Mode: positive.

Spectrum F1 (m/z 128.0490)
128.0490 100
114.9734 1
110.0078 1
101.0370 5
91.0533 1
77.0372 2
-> Ion formula probably C9H6N+. Observed at 1.9 min.

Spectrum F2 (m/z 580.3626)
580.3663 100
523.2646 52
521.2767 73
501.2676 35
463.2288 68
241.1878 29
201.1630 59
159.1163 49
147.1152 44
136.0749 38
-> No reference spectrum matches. No formula scored well. By mass alone: 159.1163 C12H15+. Observed at 5.5 min.

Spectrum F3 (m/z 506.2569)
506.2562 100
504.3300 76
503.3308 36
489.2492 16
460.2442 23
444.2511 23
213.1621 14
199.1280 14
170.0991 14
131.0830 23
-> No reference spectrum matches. No formula scored well. Observed at 4.5 min.

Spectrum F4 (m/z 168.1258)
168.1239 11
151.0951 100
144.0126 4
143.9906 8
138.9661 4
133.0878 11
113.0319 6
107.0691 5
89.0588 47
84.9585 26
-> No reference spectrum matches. No formula scored well. Losses from the precursor: H2O + NH3 to 133.0878. Observed at 0.6 min.

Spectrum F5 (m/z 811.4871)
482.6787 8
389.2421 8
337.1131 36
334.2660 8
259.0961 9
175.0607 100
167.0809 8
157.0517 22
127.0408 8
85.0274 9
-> Likely formula C43H70O14 ([M+H]+, ion C43H71O14+). Likely class: Prenol lipids. A better scan would help confirm this. Confidence 0.85. Observed at 4.7 min.
Annotated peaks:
337.1131 = C13H21O10+
259.0961 = C15H15O4+
175.0607 = C7H11O5+
85.0274 = C4H5O2+

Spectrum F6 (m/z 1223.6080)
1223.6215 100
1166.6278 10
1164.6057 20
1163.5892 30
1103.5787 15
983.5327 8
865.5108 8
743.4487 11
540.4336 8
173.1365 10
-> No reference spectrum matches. No formula scored well. Losses from the precursor: C2H4O2 to 1163.5892. Observed at 7.1 min.

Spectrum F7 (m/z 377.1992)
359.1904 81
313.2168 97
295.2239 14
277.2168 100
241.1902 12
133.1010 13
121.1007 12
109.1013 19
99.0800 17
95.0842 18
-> Likely CNCC(O)c1ccc(Cl)c(C(=O)NCC23CC4CC(CC(C4)C2)C3)c1 (C21H29ClN2O2, [M+H]+). Likely class: Benzene and substituted derivatives. Confidence 0.71. Observed at 4.1 min.
Structure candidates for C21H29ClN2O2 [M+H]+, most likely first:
0.71 CNCC(O)c1ccc(Cl)c(C(=O)NCC23CC4CC(CC(C4)C2)C3)c1
0.29 something else
Annotated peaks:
313.2168 = C21H29O2+ (loss of HClN2)
277.2168 = C18H29O2+ (loss of C3HClN2)
241.1902 = C13H25N2O2+
133.1010 = C10H13+
121.1007 = C9H13+
109.1013 = C8H13+
99.0800 = C6H11O+

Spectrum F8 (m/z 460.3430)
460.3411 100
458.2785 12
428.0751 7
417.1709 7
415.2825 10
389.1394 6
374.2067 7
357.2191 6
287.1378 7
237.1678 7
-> Ion formula probably C28H46NO4+. Observed at 4.5 min.

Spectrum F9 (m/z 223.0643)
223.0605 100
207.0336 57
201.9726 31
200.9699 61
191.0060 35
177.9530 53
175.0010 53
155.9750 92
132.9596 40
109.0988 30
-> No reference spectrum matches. No formula scored well. Observed at 8.6 min.

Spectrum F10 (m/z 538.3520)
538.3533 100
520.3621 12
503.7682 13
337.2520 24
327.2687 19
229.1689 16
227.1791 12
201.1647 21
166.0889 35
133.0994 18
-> Ion formula probably C33H48NO5+. A better scan would help confirm this. Observed at 5.2 min.

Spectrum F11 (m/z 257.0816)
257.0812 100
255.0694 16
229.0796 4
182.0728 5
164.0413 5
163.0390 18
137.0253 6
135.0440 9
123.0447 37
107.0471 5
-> Likely formula C15H12O4 ([M+H]+, ion C15H13O4+). Confidence 0.90. Observed at 3.5 min.
Annotated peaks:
257.0812 = precursor
182.0728 = C13H10O+•
163.0390 = C9H7O3+ (loss of C6H6O)
135.0440 = C8H7O2+
123.0447 = C7H7O2+

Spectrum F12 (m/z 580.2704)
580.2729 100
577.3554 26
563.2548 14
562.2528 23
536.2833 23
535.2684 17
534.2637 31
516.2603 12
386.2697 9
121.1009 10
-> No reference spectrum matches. No formula scored well. Losses from the precursor: CH2O2 to 534.2637. By mass alone: 121.1009 C9H13+. Observed at 5.3 min.

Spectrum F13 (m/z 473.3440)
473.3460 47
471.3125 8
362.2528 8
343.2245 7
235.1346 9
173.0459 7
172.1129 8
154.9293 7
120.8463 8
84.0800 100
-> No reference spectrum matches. No formula scored well. By mass alone: 84.0800 C5H10N+. Commonly read as 84.0800 (lysine or pipecolate immonium), though other structures fit. Observed at 4.3 min.

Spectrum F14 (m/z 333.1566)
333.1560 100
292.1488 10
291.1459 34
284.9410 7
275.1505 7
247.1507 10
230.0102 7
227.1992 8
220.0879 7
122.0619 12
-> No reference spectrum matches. No formula scored well. Losses from the precursor: C2H2O to 291.1459. Observed at 2.1 min.

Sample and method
Species: Homo sapiens
Acquired on: maXis impact HD
Preparation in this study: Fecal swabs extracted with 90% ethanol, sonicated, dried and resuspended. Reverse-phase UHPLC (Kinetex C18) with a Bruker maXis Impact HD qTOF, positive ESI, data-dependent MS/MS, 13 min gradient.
Extract: 90% ethanol-water
Method: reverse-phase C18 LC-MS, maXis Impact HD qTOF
Material: stool (fecal swab)
Project: American Gut Phase 1 - Metabolomics
